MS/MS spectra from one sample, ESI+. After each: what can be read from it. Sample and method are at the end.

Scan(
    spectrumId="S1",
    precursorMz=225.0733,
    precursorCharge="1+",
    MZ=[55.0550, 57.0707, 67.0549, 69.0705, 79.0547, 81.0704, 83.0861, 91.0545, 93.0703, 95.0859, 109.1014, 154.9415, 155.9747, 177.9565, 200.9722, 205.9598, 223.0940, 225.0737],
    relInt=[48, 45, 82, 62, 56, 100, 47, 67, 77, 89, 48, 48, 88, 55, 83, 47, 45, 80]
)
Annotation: Best ion formula, uncertain: C9H14NaO5+. Another ion of the same compound would help confirm this. tR 111 s.
Peak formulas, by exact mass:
- 225.0737 precursor
- 95.0859 C7H11+ (loss of C2H3NaO5)
- 93.0703 C7H9+ (loss of C2H5NaO5)
- 91.0545 C7H7+ (loss of C2H7NaO5)
- 83.0861 C6H11+ (loss of C3H3NaO5)
- 81.0704 C6H9+ (loss of C3H5NaO5)
- 79.0547 C6H7+ (loss of C3H7NaO5)
- 69.0705 C5H9+ (loss of C4H5NaO5)
- 67.0549 C5H7+ (loss of C4H7NaO5)
- 57.0707 C4H9+ (loss of C5H5NaO5)
- 55.0550 C4H7+ (loss of C5H7NaO5)

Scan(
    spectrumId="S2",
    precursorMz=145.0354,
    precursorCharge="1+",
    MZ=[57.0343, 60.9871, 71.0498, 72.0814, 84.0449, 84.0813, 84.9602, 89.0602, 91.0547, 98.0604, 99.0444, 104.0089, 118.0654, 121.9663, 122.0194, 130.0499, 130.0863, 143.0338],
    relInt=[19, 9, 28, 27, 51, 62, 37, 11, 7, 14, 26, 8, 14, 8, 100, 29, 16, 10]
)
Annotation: Small ions: 99.0444 C5H7O2+. No confident formula. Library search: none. tR 112 s.

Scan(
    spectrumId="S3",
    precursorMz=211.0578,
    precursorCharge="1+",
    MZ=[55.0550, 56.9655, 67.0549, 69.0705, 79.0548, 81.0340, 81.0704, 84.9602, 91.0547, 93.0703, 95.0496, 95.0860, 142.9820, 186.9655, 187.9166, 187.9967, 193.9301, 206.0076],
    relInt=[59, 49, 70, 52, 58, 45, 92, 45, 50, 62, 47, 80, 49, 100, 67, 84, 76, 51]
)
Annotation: Small ions: 95.0496 C6H7O+, 81.0704 C6H9+, 81.0340 C5H5O+, 79.0548 C6H7+, 69.0705 C5H9+, 67.0549 C5H7+, 55.0550 C4H7+. No confident formula. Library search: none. tR 112 s.

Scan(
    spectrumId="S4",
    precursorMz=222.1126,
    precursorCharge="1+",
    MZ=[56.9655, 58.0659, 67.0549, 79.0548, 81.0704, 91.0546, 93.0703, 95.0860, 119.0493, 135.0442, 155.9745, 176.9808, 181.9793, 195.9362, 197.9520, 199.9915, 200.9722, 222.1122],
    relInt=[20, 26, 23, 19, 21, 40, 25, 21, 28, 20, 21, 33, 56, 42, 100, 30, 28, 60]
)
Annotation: Composition C12H16NO3+; not identified further. This scan alone may not settle the call. Much of the strong signal is not assigned to this ion. tR 113 s.

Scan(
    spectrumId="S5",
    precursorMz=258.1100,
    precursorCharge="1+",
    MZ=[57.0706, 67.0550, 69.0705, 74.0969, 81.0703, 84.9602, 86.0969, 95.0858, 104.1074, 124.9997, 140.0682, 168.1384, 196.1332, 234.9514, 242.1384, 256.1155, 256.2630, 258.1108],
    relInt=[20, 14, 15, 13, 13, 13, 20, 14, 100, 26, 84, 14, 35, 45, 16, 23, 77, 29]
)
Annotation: Composition C8H21NO6P+; not identified further. tR 113 s.

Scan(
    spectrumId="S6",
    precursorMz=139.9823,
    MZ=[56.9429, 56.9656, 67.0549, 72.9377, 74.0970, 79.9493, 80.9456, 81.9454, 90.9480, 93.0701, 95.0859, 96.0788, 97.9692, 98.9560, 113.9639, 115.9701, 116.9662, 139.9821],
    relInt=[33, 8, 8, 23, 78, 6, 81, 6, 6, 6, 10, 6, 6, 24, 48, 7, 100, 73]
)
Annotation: Reads as inorganic or metal-containing ion. tR 114 s.

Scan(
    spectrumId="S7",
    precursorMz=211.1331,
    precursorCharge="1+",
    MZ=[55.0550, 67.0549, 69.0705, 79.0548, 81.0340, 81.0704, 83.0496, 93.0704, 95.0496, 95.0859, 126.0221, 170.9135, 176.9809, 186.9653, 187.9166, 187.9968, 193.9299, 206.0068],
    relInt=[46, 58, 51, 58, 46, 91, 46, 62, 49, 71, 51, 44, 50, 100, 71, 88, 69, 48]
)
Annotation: Small ions: 95.0859 C7H11+, 95.0496 C6H7O+, 93.0704 C7H9+, 83.0496 C5H7O+, 81.0704 C6H9+, 81.0340 C5H5O+, 79.0548 C6H7+, 69.0705 C5H9+, 67.0549 C5H7+, 55.0550 C4H7+. No confident formula. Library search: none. tR 114 s.

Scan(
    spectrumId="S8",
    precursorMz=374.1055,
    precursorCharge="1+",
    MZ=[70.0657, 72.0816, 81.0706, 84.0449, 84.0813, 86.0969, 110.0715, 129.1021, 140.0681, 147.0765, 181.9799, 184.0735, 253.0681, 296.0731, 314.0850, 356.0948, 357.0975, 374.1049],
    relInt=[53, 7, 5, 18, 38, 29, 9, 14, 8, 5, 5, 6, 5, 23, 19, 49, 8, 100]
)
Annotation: Tentatively CC(=O)NC1C(O)CC(O)(C(=O)O)OC1C(O)C(CO)OC(C)=O or a related isomer (C13H21NO10, [M+Na]+). This scan alone may not settle the call. tR 115 s.
Peak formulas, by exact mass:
- 374.1049 precursor
- 356.0948 C13H19NNaO9+ (loss of H2O)
- 314.0850 C11H17NNaO8+ (loss of C2H4O2)
- 253.0681 C10H14NaO6+ (loss of C3H7NO4)
- 140.0681 C5H11NNaO2+
- 86.0969 C5H12N+
- 84.0813 C5H10N+
- 84.0449 C4H6NO+
- 81.0706 C6H9+
- 72.0816 C4H10N+
- 70.0657 C4H8N+
Candidates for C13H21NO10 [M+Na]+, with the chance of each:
- N-Acetyl-9-O-acetylneuraminic acid, CC(=O)NC1C(O)CC(O)(C(=O)O)OC1C(O)C(O)COC(C)=O (0.30)
- 7-O-Acetyl-N-acetylneuraminic acid, CC(=O)NC1C(O)CC(O)(C(=O)O)OC1C(OC(C)=O)C(O)CO (0.10)
- CC(=O)NC1C(OC(C)=O)CC(O)(C(=O)O)OC1C(O)C(O)CO (0.05)
- CC(=O)NC1C(O)CC(O)(C(=O)O)OC1C(O)C(CO)OC(C)=O (0.05)
- something else (0.50)

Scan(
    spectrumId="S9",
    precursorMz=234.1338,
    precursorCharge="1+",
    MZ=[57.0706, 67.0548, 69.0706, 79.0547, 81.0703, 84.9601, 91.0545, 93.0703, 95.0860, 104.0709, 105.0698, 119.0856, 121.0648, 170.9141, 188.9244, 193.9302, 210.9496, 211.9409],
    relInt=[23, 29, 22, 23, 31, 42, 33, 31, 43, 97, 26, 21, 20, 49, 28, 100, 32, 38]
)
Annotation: Small ions: 104.0709 C4H10NO2+, 95.0860 C7H11+, 81.0703 C6H9+, 69.0706 C5H9+, 67.0548 C5H7+, 57.0706 C4H9+. No confident formula. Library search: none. tR 116 s.

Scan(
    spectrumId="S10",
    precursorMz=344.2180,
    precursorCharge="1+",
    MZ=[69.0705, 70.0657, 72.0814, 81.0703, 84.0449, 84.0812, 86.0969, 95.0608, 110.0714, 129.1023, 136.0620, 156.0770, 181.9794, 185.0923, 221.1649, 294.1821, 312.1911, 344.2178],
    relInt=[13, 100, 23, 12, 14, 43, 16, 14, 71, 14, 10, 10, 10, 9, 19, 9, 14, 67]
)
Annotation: Tentative formulas, best first: C16H30N3O5+ (score 0.82, explains 88%). If right, neutral C16H29N3O5, [M+H]+. If C16H30N3O5+: fragments: 294.1821 C15H24N3O3+, 221.1649 C13H21N2O+, 185.0923 C8H13N2O3+, 156.0770 C6H10N3O2+, 129.1023 C6H13N2O+, 110.0714 C5H8N3+, 95.0608 C5H7N2+, 86.0969 C5H12N+, 84.0812 C5H10N+, 84.0449 C4H6NO+, 81.0703 C6H9+, 72.0814 C4H10N+, 70.0657 C4H8N+, 69.0705 C5H9+. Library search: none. tR 117 s.

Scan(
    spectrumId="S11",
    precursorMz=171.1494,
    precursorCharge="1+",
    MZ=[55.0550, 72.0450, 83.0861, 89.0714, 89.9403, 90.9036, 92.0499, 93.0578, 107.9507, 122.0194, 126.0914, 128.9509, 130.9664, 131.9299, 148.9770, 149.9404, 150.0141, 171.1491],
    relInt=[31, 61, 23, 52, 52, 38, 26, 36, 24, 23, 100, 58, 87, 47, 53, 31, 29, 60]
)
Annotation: Best ion formula, uncertain: C9H19N2O+. This scan alone may not settle the call. tR 117 s.

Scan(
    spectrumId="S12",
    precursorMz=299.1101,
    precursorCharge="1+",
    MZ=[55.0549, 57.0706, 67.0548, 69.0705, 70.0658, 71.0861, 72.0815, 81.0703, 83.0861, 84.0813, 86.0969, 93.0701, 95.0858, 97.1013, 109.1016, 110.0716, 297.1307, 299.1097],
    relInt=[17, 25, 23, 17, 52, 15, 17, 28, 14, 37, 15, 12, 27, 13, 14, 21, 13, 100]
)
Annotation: Tentative formulas, best first: C10H15N6O5+ (score 0.51, explains 92%). If right, neutral C10H14N6O5, [M+H]+. If C10H15N6O5+: peaks explained: 110.0716 C5H8N3+, 86.0969 C5H12N+, 84.0813 C5H10N+, 83.0861 C6H11+, 81.0703 C6H9+, 72.0815 C4H10N+, 71.0861 C5H11+, 70.0658 C4H8N+, 69.0705 C5H9+, 67.0548 C5H7+, 57.0706 C4H9+, 55.0549 C4H7+. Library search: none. tR 118 s.

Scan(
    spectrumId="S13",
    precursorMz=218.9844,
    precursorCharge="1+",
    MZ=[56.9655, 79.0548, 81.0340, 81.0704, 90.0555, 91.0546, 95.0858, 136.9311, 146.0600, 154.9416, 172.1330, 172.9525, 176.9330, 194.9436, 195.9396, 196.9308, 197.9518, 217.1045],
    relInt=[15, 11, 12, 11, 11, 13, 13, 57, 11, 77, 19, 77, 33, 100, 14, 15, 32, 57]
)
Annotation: Reads as inorganic or metal-containing ion. tR 118 s.

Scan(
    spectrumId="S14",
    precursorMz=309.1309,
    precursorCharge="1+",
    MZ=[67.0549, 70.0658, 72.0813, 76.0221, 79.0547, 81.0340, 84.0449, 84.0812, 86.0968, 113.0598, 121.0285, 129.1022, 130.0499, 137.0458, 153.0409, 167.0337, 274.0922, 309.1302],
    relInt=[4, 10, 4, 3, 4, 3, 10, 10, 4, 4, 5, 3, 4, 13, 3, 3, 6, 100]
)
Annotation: Small ions: 130.0499 C5H8NO3+, 86.0968 C5H12N+, 84.0812 C5H10N+, 84.0449 C4H6NO+, 81.0340 C5H5O+, 79.0547 C6H7+, 72.0813 C4H10N+, 70.0658 C4H8N+, 67.0549 C5H7+. No confident formula. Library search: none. tR 118 s.

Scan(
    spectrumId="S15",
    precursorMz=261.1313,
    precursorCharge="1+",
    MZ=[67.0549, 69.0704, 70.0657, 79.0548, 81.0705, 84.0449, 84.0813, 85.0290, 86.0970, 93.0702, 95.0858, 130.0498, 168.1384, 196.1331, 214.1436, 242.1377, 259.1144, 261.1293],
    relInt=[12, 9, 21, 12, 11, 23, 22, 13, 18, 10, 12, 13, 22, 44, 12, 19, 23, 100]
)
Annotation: Small ions: 95.0858 C7H11+, 93.0702 C7H9+, 86.0970 C5H12N+, 84.0813 C5H10N+, 84.0449 C4H6NO+, 81.0705 C6H9+, 79.0548 C6H7+, 70.0657 C4H8N+, 69.0704 C5H9+, 67.0549 C5H7+. No confident formula. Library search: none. tR 118 s.

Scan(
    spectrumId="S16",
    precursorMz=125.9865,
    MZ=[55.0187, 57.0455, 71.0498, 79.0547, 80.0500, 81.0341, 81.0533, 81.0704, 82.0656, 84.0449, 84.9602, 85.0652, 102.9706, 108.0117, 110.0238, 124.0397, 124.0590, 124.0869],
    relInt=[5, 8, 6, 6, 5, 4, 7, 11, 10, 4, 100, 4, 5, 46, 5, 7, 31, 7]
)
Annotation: No confident formula. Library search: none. tR 118 s.

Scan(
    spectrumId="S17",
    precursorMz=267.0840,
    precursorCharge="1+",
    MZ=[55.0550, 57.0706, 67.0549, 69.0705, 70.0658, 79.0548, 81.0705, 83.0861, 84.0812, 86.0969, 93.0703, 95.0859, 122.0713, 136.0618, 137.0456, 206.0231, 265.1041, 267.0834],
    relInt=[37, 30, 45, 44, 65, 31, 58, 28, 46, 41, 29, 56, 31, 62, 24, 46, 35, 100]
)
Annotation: Small ions: 122.0713 C6H8N3+, 95.0859 C7H11+, 93.0703 C7H9+, 86.0969 C5H12N+, 84.0812 C5H10N+, 83.0861 C6H11+, 81.0705 C6H9+, 79.0548 C6H7+, 70.0658 C4H8N+, 69.0705 C5H9+, 67.0549 C5H7+, 57.0706 C4H9+, 55.0550 C4H7+. No confident formula. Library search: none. tR 118 s.

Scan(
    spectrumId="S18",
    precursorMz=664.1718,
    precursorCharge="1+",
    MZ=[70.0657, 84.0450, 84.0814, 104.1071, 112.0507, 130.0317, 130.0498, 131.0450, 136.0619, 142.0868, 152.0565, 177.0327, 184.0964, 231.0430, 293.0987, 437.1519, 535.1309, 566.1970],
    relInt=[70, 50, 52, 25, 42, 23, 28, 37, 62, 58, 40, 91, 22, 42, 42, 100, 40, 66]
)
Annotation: Losses from the precursor: H3PO4 to 566.1970, C5H7NO3 to 535.1309. Small ions: 142.0868 C7H12NO2+, 130.0498 C5H8NO3+, 112.0507 C4H6N3O+, 104.1071 C5H14NO+, 84.0814 C5H10N+, 84.0450 C4H6NO+, 70.0657 C4H8N+. No confident formula. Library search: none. tR 119 s.

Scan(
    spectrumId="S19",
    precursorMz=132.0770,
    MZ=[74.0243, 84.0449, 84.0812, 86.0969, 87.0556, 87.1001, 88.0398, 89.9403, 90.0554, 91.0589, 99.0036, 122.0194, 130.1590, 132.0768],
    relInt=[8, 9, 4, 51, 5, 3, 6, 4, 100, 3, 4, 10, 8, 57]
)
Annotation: [M+H]+ of C4H9N3O2, probably Creatine, CN(CC(=O)O)C(=N)N. Class: Carboxylic acids and derivatives. tR 119 s.
Peak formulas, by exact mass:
- 132.0768 precursor
- 90.0554 C3H8NO2+ (loss of CH2N2)
- 88.0398 C3H6NO2+ (loss of CH4N2)
- 87.0556 C3H7N2O+ (loss of CH3NO)
- 74.0243 C2H4NO2+ (loss of C2H6N2)
Candidates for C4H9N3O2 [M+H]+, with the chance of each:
- Creatine, CN(CC(=O)O)C(=N)N (0.81)
- something else (0.19)

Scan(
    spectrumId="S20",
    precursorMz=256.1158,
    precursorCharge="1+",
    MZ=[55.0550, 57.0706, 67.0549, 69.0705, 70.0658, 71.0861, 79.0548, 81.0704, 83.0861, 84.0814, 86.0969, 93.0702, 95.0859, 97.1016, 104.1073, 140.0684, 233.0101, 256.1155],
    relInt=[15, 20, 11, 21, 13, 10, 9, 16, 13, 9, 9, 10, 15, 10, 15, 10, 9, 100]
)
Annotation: Best ion formula, uncertain: C10H19NNaO5+. This spectrum alone may not be enough to confirm it. tR 120 s.
Peak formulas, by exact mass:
- 256.1155 precursor
- 140.0684 C5H11NNaO2+ (loss of C5H8O3)
- 104.1073 C5H14NO+ (loss of C5H5NaO4)
- 97.1016 C7H13+ (loss of C3H6NNaO5)
- 95.0859 C7H11+ (loss of C3H8NNaO5)
- 93.0702 C7H9+ (loss of C3H10NNaO5)
- 86.0969 C5H12N+ (loss of C5H7NaO5)
- 84.0814 C5H10N+ (loss of C5H9NaO5)
- 83.0861 C6H11+ (loss of C4H8NNaO5)
- 81.0704 C6H9+ (loss of C4H10NNaO5)
- 79.0548 C6H7+ (loss of C4H12NNaO5)
- 71.0861 C5H11+ (loss of C5H8NNaO5)
- 70.0658 C4H8N+ (loss of C6H11NaO5)
- 69.0705 C5H9+ (loss of C5H10NNaO5)
- 67.0549 C5H7+ (loss of C5H12NNaO5)
- 57.0706 C4H9+ (loss of C6H10NNaO5)
- 55.0550 C4H7+

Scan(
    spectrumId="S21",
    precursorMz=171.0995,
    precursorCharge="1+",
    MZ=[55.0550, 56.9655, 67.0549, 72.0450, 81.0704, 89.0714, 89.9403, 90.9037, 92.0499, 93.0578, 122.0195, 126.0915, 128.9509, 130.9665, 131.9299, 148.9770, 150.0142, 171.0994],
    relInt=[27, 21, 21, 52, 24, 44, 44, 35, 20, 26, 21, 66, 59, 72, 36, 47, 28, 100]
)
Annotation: Best ion formula, uncertain: C12H12N+. What was isolated is the M+1 isotope of that ion. tR 121 s.

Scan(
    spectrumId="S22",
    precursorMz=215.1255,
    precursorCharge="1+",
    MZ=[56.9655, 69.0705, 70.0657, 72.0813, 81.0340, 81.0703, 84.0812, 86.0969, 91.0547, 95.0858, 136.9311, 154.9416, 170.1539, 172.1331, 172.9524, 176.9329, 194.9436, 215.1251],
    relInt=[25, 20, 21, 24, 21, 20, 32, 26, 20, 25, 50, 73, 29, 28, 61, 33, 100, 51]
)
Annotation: Small ions: 86.0969 C5H12N+, 84.0812 C5H10N+, 72.0813 C4H10N+, 70.0657 C4H8N+. No confident formula. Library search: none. tR 121 s.

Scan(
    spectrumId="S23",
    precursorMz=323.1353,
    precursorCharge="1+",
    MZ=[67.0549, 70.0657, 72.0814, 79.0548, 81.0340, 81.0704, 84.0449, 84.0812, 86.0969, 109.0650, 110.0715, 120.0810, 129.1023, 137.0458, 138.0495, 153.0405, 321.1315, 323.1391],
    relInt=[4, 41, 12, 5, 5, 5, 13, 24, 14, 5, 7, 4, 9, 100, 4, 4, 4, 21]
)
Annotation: Small ions: 110.0715 C5H8N3+, 109.0650 C7H9O+, 86.0969 C5H12N+, 84.0812 C5H10N+, 84.0449 C4H6NO+, 81.0704 C6H9+, 81.0340 C5H5O+, 72.0814 C4H10N+, 70.0657 C4H8N+. Tentative formulas, best first: C17H18F3N2O+ (score 0.09, explains 89%). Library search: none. tR 122 s.

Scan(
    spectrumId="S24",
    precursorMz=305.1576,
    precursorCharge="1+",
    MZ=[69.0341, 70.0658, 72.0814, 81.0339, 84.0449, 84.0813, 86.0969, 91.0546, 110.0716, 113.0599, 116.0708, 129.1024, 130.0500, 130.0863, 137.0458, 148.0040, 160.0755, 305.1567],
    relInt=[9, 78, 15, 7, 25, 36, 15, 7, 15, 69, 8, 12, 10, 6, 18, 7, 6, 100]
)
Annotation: Small ions: 130.0500 C5H8NO3+, 116.0708 C5H10NO2+, 113.0599 C6H9O2+, 110.0716 C5H8N3+, 91.0546 C7H7+, 86.0969 C5H12N+, 84.0813 C5H10N+, 84.0449 C4H6NO+, 81.0339 C5H5O+, 72.0814 C4H10N+, 70.0658 C4H8N+, 69.0341 C4H5O+. No confident formula. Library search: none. tR 122 s.

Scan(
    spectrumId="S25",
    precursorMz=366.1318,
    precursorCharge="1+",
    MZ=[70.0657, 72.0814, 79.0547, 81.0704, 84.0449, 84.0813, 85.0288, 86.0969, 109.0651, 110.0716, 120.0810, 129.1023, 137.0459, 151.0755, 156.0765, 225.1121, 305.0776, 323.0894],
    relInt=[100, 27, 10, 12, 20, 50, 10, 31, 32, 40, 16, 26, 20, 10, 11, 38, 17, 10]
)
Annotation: Small ions: 156.0765 C6H10N3O2+, 120.0810 C8H10N+, 110.0716 C5H8N3+, 109.0651 C7H9O+, 86.0969 C5H12N+, 85.0288 C4H5O2+, 84.0813 C5H10N+, 84.0449 C4H6NO+, 81.0704 C6H9+, 79.0547 C6H7+, 72.0814 C4H10N+, 70.0657 C4H8N+. No confident formula. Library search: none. tR 123 s.

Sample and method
Organism or sample type: Mus musculus
Instrument: Q Exactive
Study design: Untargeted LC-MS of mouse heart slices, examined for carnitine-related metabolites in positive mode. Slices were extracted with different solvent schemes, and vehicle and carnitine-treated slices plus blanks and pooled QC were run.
Extract: methanol-water (1:1)
Method: C8 column, positive mode, Q Exactive
Latitude and longitude as deposited: 35.19 N, 97.44 W
Treatment: vehicle
Material: heart slices
Data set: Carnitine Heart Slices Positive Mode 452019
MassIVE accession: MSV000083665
